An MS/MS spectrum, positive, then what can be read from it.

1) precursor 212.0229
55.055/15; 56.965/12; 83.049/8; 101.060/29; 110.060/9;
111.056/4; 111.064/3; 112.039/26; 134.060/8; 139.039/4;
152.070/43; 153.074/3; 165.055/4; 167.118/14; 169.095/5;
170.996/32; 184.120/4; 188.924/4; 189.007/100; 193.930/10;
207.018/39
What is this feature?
Small ions: 83.049 C5H7O+, 55.055 C4H7+. Observed at 27 s.

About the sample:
Organism: Rattus norvegicus
Mass spectrometer: Q Exactive
Preparation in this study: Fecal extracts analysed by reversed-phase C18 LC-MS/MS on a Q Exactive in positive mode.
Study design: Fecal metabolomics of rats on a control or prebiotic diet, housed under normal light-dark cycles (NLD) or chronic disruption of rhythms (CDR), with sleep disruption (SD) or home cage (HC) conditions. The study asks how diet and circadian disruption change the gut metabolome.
Sample metadata: material: feces; setting: chronic disruption of rhythms; treatment: control diet
Project: ONR Primary - Rat - fecal
Tags: ONR, Stool, metabolomics, sleep, GNPS
